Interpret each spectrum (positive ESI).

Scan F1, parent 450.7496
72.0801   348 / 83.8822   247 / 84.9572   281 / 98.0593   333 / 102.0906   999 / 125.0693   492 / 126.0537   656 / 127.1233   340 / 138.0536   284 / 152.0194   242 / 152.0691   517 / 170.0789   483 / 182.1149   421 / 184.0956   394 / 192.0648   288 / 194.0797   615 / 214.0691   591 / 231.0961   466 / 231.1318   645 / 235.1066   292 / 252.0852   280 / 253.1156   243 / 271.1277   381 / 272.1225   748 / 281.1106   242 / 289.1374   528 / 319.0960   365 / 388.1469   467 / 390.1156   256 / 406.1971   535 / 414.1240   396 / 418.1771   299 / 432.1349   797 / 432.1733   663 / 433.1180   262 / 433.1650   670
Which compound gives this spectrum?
By mass alone: 102.0906 C5H12NO+, 98.0593 C5H8NO+, 72.0801 C4H10N+. tR 0.6 min.

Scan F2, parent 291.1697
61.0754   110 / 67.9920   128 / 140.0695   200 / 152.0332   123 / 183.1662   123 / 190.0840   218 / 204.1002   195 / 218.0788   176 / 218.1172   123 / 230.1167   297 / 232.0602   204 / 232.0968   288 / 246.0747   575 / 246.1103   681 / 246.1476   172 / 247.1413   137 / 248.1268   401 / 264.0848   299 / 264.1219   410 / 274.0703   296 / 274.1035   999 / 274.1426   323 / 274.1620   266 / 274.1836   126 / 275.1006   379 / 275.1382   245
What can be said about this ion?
Tentative composition C16H23N2O3+. Some main peaks are unassigned, so the spectrum may be mixed. tR 1.9 min.

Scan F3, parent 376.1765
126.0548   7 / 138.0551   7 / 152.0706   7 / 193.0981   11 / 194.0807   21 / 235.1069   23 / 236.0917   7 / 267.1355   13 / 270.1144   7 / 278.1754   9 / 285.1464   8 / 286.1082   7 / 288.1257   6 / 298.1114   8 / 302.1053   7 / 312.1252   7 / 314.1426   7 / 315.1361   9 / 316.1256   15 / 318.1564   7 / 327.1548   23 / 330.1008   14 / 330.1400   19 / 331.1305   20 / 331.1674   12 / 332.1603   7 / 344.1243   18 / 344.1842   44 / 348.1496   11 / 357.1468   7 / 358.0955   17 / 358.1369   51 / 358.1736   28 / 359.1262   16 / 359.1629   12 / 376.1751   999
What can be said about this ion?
By mass alone: 126.0548 C6H8NO2+. tR 2.7 min.

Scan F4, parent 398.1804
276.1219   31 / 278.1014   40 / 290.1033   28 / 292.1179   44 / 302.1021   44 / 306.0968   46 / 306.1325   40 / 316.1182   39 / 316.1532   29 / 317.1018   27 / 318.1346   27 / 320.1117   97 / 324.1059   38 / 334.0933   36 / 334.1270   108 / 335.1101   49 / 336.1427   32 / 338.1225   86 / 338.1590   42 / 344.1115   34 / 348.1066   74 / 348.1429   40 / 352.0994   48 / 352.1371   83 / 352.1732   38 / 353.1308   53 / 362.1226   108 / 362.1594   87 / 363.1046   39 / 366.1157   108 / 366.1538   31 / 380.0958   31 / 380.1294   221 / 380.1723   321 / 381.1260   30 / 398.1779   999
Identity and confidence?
Precursor loses 2 H2O to 362.1594, CH2O2 to 352.1732, C2H6O to 352.1371, C2H4O2 to 338.1590. tR 2.9 min.

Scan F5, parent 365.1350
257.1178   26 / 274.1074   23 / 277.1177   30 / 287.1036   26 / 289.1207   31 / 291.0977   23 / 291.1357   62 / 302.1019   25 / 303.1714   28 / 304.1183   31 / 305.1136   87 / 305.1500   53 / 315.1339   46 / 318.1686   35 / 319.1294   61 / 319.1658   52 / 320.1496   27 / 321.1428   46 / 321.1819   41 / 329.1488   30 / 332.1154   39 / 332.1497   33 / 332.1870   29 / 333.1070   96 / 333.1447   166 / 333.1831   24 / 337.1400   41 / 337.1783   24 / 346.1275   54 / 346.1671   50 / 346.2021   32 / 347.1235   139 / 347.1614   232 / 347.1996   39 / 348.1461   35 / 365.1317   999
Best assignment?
Tentative composition C20H22NaO5+. tR 3.1 min.

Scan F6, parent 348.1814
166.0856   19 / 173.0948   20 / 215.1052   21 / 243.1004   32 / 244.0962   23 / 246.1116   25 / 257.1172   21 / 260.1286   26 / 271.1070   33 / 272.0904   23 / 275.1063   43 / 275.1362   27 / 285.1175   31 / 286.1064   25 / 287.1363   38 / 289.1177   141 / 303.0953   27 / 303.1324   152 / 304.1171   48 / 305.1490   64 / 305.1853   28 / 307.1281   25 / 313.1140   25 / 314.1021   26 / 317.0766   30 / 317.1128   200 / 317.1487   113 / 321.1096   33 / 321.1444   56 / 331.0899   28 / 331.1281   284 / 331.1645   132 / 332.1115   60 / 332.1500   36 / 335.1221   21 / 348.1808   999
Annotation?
By mass alone: 173.0948 C12H13O+, 166.0856 C9H12NO2+. tR 3.1 min.

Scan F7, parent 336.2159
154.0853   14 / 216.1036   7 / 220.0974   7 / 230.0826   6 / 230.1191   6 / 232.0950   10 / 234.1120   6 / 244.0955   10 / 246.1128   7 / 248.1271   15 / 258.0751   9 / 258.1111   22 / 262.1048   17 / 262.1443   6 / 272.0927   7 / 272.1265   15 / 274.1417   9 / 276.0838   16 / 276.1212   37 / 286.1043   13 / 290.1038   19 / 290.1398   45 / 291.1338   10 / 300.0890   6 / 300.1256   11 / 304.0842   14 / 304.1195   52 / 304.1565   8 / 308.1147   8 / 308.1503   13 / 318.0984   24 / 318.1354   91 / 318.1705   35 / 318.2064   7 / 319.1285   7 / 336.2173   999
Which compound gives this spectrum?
Reads as calcium adduct ion (CaC13H34N3O4+). (p = 0.58). tR 3.9 min.

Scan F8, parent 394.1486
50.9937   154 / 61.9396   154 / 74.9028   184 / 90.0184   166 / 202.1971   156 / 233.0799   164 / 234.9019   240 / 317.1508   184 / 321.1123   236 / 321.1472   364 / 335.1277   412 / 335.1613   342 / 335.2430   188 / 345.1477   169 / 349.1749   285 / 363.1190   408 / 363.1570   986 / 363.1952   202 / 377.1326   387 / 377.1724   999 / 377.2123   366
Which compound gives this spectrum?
Tentative composition C19H24NO8+. Another ion of the same compound would help confirm this. tR 4.0 min.

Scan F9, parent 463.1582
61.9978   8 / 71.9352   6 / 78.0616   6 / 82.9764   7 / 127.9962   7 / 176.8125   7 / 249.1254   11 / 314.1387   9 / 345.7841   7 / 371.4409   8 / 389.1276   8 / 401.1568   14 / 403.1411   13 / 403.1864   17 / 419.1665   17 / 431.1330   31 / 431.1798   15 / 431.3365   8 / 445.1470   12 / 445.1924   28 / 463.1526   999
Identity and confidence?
Precursor loses H2O to 445.1470, CO2 to 419.1665. tR 5.3 min.

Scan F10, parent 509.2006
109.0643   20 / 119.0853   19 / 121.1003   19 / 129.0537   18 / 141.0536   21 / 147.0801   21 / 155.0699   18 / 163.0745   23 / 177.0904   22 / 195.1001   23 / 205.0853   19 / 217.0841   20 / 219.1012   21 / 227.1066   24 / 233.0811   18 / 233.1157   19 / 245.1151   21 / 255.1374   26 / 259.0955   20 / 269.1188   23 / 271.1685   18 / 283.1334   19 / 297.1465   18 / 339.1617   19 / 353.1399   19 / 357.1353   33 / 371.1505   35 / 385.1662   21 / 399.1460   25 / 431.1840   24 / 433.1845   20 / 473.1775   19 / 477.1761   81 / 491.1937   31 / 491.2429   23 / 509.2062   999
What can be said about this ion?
Precursor loses 2 H2O to 473.1775. By mass alone: 155.0699 C8H11O3+, 141.0536 C7H9O3+, 129.0537 C6H9O3+, 121.1003 C9H13+, 119.0853 C9H11+, 109.0643 C7H9O+. tR 6.8 min.

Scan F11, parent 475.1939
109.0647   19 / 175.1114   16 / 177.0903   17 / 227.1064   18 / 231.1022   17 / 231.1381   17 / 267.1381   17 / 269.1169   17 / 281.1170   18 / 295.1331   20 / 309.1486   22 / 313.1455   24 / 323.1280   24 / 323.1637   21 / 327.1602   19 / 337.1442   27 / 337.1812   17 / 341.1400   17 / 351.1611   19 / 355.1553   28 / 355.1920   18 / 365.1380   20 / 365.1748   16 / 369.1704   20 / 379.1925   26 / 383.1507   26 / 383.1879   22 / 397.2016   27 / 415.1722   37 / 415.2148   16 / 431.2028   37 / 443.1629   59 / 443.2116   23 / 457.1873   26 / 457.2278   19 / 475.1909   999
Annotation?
Precursor loses CO2 to 431.2028, C2H4O2 to 415.1722. By mass alone: 109.0647 C7H9O+. tR 7.8 min.

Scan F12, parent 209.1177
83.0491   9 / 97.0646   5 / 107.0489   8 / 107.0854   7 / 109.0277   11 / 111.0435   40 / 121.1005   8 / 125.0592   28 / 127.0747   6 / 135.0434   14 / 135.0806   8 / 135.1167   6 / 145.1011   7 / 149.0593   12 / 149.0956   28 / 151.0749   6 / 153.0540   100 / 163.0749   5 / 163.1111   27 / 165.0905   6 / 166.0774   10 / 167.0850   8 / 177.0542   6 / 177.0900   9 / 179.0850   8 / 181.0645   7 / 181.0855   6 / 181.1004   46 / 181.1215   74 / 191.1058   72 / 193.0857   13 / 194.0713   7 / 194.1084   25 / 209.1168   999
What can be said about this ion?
Precursor loses H2O to 191.1058, CO to 181.1215, C4H8 to 153.0540, C2H4O2 to 149.0956. By mass alone: 167.0850 C13H11+, 165.0905 C10H13O2+, 163.1111 C11H15O+, 153.0540 C8H9O3+, 151.0749 C9H11O2+, 149.0956 C10H13O+, 127.0747 C7H11O2+, 125.0592 C7H9O2+, 121.1005 C9H13+, 111.0435 C6H7O2+, 109.0277 C6H5O2+, 107.0854 C8H11+, 107.0489 C7H7O+, 97.0646 C6H9O+, 83.0491 C5H7O+. tR 8.2 min.

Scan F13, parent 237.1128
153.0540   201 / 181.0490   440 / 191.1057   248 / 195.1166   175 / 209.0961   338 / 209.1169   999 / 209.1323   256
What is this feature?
Precursor loses CO to 209.1169, C4H8 to 181.0490. By mass alone: 153.0540 C8H9O3+. tR 8.2 min.

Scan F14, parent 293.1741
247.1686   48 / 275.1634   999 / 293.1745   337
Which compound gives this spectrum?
C17H25O4+; most likely C17H24O4 as [M+H]+. No structure assigned. (p = 0.86). tR 8.2 min.
Peaks: m/z 293.1745 C17H25O4+ (precursor); m/z 275.1634 C17H23O3+; m/z 247.1686 C16H23O2+

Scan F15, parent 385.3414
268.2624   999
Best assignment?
The ion is C22H45N2O3+. This scan alone may not settle the call. (p = 0.98). tR 8.5 min.
Peaks: m/z 268.2624 C17H34NO+

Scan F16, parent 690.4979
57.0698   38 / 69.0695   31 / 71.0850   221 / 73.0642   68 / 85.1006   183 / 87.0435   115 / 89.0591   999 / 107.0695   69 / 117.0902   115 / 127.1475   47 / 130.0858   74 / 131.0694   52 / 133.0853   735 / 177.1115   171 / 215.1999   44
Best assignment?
[M+NH4]+ of C33H68O13; best candidate, uncertain: CCCCCCCCCOCCOCCOCCOCCOCCOCCOCCOCCOCCOCCOCCOCCO. Class: Organooxygen compounds. (p = 0.53). tR 9.0 min.
Peaks: m/z 215.1999 C13H27O2+; m/z 177.1115 C8H17O4+; m/z 133.0853 C6H13O3+; m/z 131.0694 C6H11O3+; m/z 127.1475 C9H19+; m/z 117.0902 C6H13O2+; m/z 107.0695 C4H11O3+; m/z 89.0591 C4H9O2+; m/z 87.0435 C4H7O2+; m/z 85.1006 C6H13+; m/z 73.0642 C4H9O+; m/z 71.0850 C5H11+
Chance of each structure for C33H68O13 [M+NH4]+: CCCCCCCCCOCCOCCOCCOCCOCCOCCOCCOCCOCCOCCOCCOCCO (0.53); none of these (0.47)

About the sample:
Source given for the study: environmental samples
Acquired on: Q Exactive
Sample metadata: material: deep seawater dissolved organic matter; setting: California Current Ecosystem, deep water (>500 m)
Project: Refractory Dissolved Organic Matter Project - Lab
